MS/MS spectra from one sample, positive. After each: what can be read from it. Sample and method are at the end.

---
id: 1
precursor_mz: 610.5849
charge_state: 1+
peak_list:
  610.5880: 869  # C42H76NO+ precursor
  593.5629: 29
  355.0679: 48
  266.2821: 22
  264.2669: 880  # C18H34N+
  262.2513: 1000  # C18H32N+
Assignment: Tentative composition C42H76NO+. (p = 0.60). It comes off at 61.4 min.

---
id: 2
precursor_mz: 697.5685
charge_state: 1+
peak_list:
  697.5721: 1000  # C45H77O5+ precursor
  679.5592: 67  # C45H75O4+ (loss of H2O)
  415.3184: 96  # C27H43O3+
  365.3022: 69  # C23H41O3+
  341.2818: 343  # C24H37O+
  339.2878: 228  # C21H39O3+
  315.2660: 137  # C22H35O+
  313.2509: 86  # C22H33O+
  203.1777: 62  # C15H23+
  135.1160: 74  # C10H15+
  131.0847: 73  # C10H11+
  121.1007: 78  # C9H13+
  109.1006: 86  # C8H13+
  95.0850: 95  # C7H11+
Assignment: C45H77O5+; most likely C45H76O5 as [M+H]+. No structure assigned. Likely class: Glycerolipids. (p = 0.77). It comes off at 61.1 min.

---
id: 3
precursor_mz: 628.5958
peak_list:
  611.5298: 49
  610.5881: 1000  # C42H76NO+ (loss of H2O)
  598.6199: 130
  573.5161: 25
  555.5104: 21
  347.2852: 22
  282.2056: 36
  280.2149: 28
  264.2129: 410
  262.2212: 257
Assignment: C42H78NO2+; most likely C42H79NO3 as [M+H-H2O]+. No structure assigned. A better scan would help confirm this. (p = 0.92). It comes off at 61.4 min.

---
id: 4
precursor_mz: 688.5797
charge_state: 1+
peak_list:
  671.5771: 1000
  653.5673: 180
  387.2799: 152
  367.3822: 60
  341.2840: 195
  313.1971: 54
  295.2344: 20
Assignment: Ion formula C43H78NO5+; adduct and structure open. A better scan would help confirm this. Some main peaks are unassigned, so the spectrum may be mixed. It comes off at 61.4 min.

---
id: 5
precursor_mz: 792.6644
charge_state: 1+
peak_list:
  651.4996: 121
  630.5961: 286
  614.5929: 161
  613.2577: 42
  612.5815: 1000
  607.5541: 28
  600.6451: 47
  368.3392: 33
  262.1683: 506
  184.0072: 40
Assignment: Ion formula C48H90NO7+; adduct and structure open. A better scan would help confirm this. It comes off at 61.5 min.

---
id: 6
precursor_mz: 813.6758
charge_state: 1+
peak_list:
  796.6458: 229
  795.6934: 24
  184.9946: 119  # C2H6N2O6P+
  184.0055: 1000
Assignment: Probably SM 42:2;O2, C47H93N2O6P, as [M+H]+. Another ion of the same compound would help confirm this. (p = 0.88). It comes off at 61.7 min.

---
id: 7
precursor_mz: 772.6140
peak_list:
  754.5940: 220
  713.6110: 26
  631.6124: 1000  # C39H84O3P+
  630.8999: 89
  532.3462: 32
  504.3314: 21
  183.9644: 760
Assignment: Tentatively the lipid PC 36:0 (C44H88NO8P, [M+H-H2O]+). (p = 0.53). It comes off at 61.1 min.

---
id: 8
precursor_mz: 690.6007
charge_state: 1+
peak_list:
  673.5735: 136  # C43H77O5+ (loss of NH3)
  672.5926: 181
  671.5880: 221
  408.3015: 206
  407.3189: 525
  390.2986: 41  # C24H40NO3+
  389.2779: 67
  341.3801: 40
  340.2605: 137  # C23H34NO+
  339.2640: 361
  334.2714: 353  # C21H36NO2+
  333.2634: 1000  # C21H35NO2+•
  184.0658: 34
Assignment: Ion formula C43H80NO5+; adduct and structure open. Likely class: Glycerolipids. A better scan would help confirm this. (p = 0.92). It comes off at 61.0 min.

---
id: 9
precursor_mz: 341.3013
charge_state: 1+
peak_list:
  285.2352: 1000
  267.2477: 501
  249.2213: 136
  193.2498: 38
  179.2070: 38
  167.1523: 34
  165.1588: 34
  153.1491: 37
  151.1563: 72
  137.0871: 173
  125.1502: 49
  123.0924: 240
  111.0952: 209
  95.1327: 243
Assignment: Ion formula C21H41O3+; adduct and structure open. A better scan would help confirm this. Some main peaks are unassigned, so the spectrum may be mixed. It comes off at 61.4 min.

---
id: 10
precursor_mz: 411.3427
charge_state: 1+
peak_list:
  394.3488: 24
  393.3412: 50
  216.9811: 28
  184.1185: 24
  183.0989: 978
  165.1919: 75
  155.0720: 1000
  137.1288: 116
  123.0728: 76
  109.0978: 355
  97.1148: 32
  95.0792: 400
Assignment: Ion formula C25H47O4+; adduct and structure open. A better scan would help confirm this. Some main peaks are unassigned, so the spectrum may be mixed. It comes off at 61.6 min.

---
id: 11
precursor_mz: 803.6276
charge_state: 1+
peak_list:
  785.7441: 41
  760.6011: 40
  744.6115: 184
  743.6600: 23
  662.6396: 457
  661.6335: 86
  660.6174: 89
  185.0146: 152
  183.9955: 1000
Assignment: Tentative composition C45H89NO8P+. What was isolated is the M+1 isotope of that ion. It comes off at 61.6 min.

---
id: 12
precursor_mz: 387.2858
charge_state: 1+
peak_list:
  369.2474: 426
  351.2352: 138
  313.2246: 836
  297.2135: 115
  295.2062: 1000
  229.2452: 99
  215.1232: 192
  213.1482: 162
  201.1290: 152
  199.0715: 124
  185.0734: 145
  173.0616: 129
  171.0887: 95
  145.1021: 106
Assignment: Tentative composition C25H39O3+. Some main peaks are unassigned, so the spectrum may be mixed. It comes off at 61.2 min.

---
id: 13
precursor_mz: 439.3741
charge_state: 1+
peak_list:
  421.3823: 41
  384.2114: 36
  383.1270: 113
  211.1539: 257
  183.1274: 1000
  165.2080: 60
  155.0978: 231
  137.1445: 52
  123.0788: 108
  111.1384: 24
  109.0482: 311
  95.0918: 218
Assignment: Tentative composition C27H51O4+. A better scan would help confirm this. Some main peaks are unassigned, so the spectrum may be mixed. It comes off at 61.6 min.

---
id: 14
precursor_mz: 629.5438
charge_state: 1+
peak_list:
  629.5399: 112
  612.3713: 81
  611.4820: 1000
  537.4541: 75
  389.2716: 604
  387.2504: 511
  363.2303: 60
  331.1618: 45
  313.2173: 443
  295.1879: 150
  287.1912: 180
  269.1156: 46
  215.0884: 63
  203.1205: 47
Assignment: Ion formula C41H73O4+; adduct and structure open. A better scan would help confirm this. Some main peaks are unassigned, so the spectrum may be mixed. It comes off at 61.3 min.

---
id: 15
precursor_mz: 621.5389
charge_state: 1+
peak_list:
  621.5408: 438  # C39H73O5+ precursor
  603.5309: 156  # C39H71O4+ (loss of H2O)
  529.4944: 289  # C36H65O2+ (loss of C3H8O3)
  339.2870: 1000  # C21H39O3+
  265.2509: 654  # C18H33O+
  247.2404: 365  # C18H31+
  149.1315: 259  # C11H17+
  135.1160: 439  # C10H15+
  123.1161: 217  # C9H15+
  121.1004: 380  # C9H13+
  111.1163: 192  # C8H15+
  109.1006: 356  # C8H13+
  97.1007: 344  # C7H13+
  95.0851: 466  # C7H11+
Assignment: Tentative composition C39H73O5+. It comes off at 61.0 min.

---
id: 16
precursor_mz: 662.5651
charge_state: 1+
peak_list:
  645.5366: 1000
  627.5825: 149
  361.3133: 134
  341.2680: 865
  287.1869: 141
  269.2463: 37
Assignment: Ion formula C41H76NO5+; adduct and structure open. A better scan would help confirm this. It comes off at 61.2 min.

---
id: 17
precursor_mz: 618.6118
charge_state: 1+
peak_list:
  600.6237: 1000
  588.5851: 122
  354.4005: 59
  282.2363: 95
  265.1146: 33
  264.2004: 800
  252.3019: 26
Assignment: Ion formula C41H80NO2+; adduct and structure open. A better scan would help confirm this. Some main peaks are unassigned, so the spectrum may be mixed. It comes off at 61.9 min.

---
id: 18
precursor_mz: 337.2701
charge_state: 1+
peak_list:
  337.2713: 1000  # C21H37O3+ precursor
  263.2349: 159  # C18H31O+ (loss of C3H6O2)
  245.2243: 66  # C18H29+ (loss of C3H8O3)
  161.1314: 72  # C12H17+
  147.1157: 79  # C11H15+
  135.1159: 74  # C10H15+
  133.1002: 93  # C10H13+
  123.1160: 131  # C9H15+
  121.1003: 112  # C9H13+
  109.1005: 245  # C8H13+
  107.0848: 87  # C8H11+
  97.1006: 115  # C7H13+
  95.0850: 370  # C7H11+
  93.0693: 88  # C7H9+
Assignment: Probably MG 18:2, C21H38O4, as [M+H-H2O]+. (p = 0.72). It comes off at 61.3 min.

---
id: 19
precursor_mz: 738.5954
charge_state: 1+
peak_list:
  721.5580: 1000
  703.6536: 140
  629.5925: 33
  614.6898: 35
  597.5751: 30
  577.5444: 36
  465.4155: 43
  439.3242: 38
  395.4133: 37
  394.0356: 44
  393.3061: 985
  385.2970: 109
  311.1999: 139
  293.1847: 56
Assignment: Tentative composition C47H80NO5+. Another ion of the same compound would help confirm this. It comes off at 61.1 min.

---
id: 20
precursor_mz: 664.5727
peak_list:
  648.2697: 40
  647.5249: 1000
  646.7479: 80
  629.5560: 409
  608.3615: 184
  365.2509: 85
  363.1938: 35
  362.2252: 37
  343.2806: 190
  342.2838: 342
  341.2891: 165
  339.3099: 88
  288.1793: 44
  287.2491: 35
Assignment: Tentative composition C41H76NO5+. What was isolated is the M+2 isotope of that ion. It comes off at 61.3 min.

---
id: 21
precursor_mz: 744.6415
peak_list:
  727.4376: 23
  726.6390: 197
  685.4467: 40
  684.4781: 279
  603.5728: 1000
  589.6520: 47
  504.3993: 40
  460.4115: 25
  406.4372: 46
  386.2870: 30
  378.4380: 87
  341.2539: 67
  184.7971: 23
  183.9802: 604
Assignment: Tentative composition C47H86NO5+. A better scan would help confirm this. It comes off at 61.1 min.

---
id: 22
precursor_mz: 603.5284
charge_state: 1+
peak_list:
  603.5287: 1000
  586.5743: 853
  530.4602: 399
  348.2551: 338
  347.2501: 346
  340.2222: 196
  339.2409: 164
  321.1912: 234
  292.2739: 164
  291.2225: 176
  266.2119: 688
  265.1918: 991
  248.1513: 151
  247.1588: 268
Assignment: Ion formula C39H71O4+; adduct and structure open. A better scan would help confirm this. Some main peaks are unassigned, so the spectrum may be mixed. It comes off at 61.2 min.

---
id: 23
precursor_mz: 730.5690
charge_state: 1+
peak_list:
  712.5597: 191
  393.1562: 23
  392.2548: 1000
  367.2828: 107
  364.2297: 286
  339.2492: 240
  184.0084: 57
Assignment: Ion formula C41H81NO7P+; adduct and structure open. A better scan would help confirm this. It comes off at 61.0 min.

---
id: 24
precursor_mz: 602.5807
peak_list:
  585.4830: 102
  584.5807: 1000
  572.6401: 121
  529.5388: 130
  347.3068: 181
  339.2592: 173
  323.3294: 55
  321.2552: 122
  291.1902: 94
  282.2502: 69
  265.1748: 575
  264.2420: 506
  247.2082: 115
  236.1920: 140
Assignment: Ion formula C40H76NO2+; adduct and structure open. A better scan would help confirm this. It comes off at 61.1 min.

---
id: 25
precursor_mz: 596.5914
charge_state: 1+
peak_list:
  578.5832: 1000  # C38H76NO2+ (loss of H2O)
  560.5721: 74  # C38H74NO+ (loss of 2 H2O)
  312.3238: 259  # C20H42NO+
  302.3032: 80  # C18H40NO2+
  284.2928: 487  # C18H38NO+
  266.2823: 259  # C18H36N+
  254.2822: 20
  109.1006: 34
  95.0850: 44  # C7H11+
Assignment: Probably Cer 38:0;O2, C38H77NO3, as [M+H]+. (p = 0.77). It comes off at 61.9 min.

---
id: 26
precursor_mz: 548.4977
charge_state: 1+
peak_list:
  460.9494: 161
  392.8271: 125
  315.2056: 149
  264.2671: 252  # C18H34N+
  258.7366: 156
  184.0714: 163
  157.8872: 108
  149.0585: 998  # C9H9O2+
  107.0485: 1000  # C7H7O+
Assignment: Tentative composition C35H66NO3+. Likely class: Fatty Acyls. (p = 0.87). It comes off at 61.4 min.

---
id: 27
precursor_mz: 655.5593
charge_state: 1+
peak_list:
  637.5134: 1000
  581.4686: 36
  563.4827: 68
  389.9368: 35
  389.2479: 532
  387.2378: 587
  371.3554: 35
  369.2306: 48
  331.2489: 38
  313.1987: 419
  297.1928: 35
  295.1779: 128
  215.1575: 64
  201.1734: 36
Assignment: Ion formula C43H75O4+; adduct and structure open. A better scan would help confirm this. Some main peaks are unassigned, so the spectrum may be mixed. It comes off at 61.3 min.

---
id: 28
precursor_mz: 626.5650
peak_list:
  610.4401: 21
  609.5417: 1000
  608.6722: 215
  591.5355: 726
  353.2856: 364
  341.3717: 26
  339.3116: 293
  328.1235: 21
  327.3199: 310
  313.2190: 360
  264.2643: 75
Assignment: Ion formula C38H76NO5+; adduct and structure open. A better scan would help confirm this. It comes off at 61.8 min.

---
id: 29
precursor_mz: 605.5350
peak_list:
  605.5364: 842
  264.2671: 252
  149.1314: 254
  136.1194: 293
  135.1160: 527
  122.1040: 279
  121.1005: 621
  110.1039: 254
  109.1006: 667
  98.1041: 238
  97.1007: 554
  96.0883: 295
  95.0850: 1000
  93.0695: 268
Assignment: By mass alone: 149.1314 C11H17+, 135.1160 C10H15+, 121.1005 C9H13+, 109.1006 C8H13+, 97.1007 C7H13+, 95.0850 C7H11+, 93.0695 C7H9+. Formula candidates: C41H69N2O+ (62% of fragment height). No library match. It comes off at 61.0 min.

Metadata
Sample origin: Mus musculus
Preparation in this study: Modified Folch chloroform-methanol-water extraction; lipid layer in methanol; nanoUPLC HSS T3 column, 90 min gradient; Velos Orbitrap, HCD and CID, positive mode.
Strain: C57BL/6J
Method: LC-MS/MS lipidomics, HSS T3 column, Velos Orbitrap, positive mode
Material: lung
Dataset: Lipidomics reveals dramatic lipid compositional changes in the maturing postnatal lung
Tags: lipidomics, metabolomics, lung, development, proteomics
